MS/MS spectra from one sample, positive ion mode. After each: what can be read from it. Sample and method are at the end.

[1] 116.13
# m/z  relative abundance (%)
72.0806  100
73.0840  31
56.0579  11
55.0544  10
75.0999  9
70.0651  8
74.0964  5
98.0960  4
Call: Low-mass fragments fit 72.0806 C4H10N+. RT = 697 s

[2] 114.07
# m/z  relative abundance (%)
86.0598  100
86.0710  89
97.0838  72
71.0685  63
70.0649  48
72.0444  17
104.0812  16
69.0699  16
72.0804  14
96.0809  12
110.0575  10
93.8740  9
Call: No annotation. RT = 700 s

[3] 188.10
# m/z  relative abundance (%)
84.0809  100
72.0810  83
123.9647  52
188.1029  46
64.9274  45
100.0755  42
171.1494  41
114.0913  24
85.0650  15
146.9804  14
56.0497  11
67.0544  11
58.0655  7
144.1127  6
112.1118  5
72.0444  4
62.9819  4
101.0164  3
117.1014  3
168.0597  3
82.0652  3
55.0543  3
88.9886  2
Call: Low-mass fragments fit 58.0655 C3H8N+. RT = 700 s

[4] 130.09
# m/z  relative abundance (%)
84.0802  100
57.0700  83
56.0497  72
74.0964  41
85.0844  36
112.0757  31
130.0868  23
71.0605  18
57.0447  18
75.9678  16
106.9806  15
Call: No confident match or formula. RT = 701 s

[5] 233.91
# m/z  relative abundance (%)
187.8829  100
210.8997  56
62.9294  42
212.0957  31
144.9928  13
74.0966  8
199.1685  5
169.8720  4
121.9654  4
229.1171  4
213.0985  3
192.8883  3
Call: Likely inorganic or metal-containing ion. Confidence 0.80. RT = 701 s

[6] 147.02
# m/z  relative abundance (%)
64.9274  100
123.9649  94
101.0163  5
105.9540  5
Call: Likely inorganic or metal-containing ion. Confidence 0.80. RT = 702 s

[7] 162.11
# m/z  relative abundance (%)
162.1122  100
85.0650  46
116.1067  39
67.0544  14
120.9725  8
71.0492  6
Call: No annotation. RT = 702 s

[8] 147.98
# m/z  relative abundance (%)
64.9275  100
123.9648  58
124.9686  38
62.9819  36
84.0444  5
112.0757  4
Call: Likely inorganic or metal-containing ion. Confidence 0.80. RT = 704 s

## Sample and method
Sample origin: Homo sapiens
Acquired on: Q Exactive
Method: pHILIC, Q Exactive, positive mode MS/MS
Clinical group: resistant hypertension patients
Smoking: NonSmoker
Extract: chloroform/methanol/water (1:3:1)
Material: urine
Study: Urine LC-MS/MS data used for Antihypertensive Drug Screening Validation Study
